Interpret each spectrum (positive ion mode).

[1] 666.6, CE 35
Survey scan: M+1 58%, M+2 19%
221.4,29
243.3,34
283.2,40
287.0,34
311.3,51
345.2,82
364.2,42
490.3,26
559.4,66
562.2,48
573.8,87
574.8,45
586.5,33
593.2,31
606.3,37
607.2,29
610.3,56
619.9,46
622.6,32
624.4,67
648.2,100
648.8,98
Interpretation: Tentative composition C41H80NO5+. This spectrum alone may not be enough to confirm it. tR 94.3 min.

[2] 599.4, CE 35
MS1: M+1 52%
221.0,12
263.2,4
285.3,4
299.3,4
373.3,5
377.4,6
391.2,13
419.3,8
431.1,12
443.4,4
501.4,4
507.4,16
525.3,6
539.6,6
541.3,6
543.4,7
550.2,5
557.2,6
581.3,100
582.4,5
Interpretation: Tentative composition C40H55O4+. This spectrum alone may not be enough to confirm it. tR 94.4 min.

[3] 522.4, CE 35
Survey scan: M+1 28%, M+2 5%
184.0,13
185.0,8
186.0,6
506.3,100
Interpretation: Tentative composition C26H53NO7P+. This spectrum alone may not be enough to confirm it. tR 94.6 min.

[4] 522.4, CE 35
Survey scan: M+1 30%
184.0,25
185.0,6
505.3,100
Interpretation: Tentative composition C26H53NO7P+. This spectrum alone may not be enough to confirm it. tR 94.8 min.

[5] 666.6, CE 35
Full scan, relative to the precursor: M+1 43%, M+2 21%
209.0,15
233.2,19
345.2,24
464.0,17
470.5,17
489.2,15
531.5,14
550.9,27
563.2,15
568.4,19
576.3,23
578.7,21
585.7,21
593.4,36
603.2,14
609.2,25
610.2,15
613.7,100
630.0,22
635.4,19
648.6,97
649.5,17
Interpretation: Tentative composition C41H80NO5+. This spectrum alone may not be enough to confirm it. tR 94.8 min.

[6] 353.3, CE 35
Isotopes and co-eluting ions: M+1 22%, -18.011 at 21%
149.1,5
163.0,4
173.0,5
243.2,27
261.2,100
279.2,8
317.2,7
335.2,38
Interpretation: Tentative composition C21H37O4+. This spectrum alone may not be enough to confirm it. tR 94.9 min.

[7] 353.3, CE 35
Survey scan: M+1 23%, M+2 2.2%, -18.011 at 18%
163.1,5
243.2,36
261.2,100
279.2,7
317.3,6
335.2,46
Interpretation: Tentative composition C21H37O4+. This spectrum alone may not be enough to confirm it. tR 95.0 min.

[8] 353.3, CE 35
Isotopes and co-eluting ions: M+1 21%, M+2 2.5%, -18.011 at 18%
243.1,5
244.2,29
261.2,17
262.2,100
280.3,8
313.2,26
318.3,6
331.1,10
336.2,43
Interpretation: Tentative composition C21H37O4+. This spectrum alone may not be enough to confirm it. tR 95.0 min.

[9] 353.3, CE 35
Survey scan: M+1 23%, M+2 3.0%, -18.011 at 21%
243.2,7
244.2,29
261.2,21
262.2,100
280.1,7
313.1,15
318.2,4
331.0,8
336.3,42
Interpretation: A weak lead: MG 18:3, C21H36O4, [M+H]+. This spectrum alone may not be enough to confirm it. (p = 0.53). tR 95.1 min.

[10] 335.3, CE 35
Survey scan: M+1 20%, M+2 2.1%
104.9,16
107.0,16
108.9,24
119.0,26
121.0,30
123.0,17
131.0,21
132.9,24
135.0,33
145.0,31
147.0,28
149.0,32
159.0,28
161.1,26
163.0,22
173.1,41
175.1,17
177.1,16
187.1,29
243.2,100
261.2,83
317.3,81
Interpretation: Tentative composition C21H35O3+. This spectrum alone may not be enough to confirm it. tR 95.1 min.

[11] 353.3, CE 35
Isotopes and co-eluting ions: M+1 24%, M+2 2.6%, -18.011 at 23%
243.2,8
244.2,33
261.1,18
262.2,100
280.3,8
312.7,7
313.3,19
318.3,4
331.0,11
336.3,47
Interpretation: Tentative composition C21H37O4+. This spectrum alone may not be enough to confirm it. tR 95.1 min.

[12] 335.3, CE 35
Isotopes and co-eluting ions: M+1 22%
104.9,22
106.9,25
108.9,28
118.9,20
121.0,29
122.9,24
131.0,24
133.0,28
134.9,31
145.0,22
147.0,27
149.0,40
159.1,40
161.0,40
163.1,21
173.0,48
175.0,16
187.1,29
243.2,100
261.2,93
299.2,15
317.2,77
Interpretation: Tentative composition C21H35O3+. This spectrum alone may not be enough to confirm it. tR 95.2 min.

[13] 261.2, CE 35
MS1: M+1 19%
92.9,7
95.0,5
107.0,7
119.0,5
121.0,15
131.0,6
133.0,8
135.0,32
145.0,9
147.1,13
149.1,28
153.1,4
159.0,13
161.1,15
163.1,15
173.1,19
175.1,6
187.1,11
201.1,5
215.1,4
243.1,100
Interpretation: Tentative composition C18H29O+. This spectrum alone may not be enough to confirm it. tR 95.2 min.

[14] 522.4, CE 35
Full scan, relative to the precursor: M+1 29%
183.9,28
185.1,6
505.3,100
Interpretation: Tentative composition C26H53NO7P+. This spectrum alone may not be enough to confirm it. tR 95.4 min.

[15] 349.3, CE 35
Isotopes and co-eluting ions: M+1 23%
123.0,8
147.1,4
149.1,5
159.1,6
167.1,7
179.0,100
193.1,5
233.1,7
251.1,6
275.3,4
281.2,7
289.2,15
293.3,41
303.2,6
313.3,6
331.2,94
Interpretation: Tentative composition C22H37O3+. This spectrum alone may not be enough to confirm it. tR 95.4 min.

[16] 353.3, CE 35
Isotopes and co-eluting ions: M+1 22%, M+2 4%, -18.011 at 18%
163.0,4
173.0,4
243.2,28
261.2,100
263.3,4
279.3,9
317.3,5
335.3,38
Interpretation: Tentative composition C21H37O4+. This spectrum alone may not be enough to confirm it. tR 95.5 min.

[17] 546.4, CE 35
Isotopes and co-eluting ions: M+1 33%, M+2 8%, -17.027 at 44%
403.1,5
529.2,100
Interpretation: Tentative composition C29H56NO8+. This spectrum alone may not be enough to confirm it. tR 95.7 min.

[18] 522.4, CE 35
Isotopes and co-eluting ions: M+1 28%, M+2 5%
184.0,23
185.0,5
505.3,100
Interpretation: Tentative composition C26H53NO7P+. This spectrum alone may not be enough to confirm it. tR 95.8 min.

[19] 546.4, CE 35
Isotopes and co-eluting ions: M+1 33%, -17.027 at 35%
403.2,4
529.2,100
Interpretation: Tentative composition C29H56NO8+. This spectrum alone may not be enough to confirm it. tR 95.8 min.

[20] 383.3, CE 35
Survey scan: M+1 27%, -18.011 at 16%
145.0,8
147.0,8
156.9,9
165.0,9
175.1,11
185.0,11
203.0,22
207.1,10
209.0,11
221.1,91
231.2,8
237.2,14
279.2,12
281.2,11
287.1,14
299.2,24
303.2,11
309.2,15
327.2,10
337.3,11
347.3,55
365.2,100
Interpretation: Tentative composition C25H35O3+. This spectrum alone may not be enough to confirm it. tR 95.8 min.

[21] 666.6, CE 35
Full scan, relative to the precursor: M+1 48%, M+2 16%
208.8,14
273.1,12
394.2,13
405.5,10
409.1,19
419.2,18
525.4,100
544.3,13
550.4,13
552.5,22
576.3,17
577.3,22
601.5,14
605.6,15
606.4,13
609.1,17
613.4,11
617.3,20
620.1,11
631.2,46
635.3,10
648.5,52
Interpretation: Tentative composition C41H80NO5+. This spectrum alone may not be enough to confirm it. tR 95.8 min.

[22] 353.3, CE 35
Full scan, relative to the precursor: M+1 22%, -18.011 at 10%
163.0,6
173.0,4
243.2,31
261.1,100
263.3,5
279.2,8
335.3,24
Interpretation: Tentative composition C21H37O4+. This spectrum alone may not be enough to confirm it. tR 96.1 min.

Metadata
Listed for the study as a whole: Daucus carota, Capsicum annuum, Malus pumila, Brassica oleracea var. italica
Acquired on: LTQ-FT (Thermo Fisher Scientific)
Sample metadata: isolate: KDRI2022_SE62_KP013; tissue: shoot; organism: Spinacia oleracea
Data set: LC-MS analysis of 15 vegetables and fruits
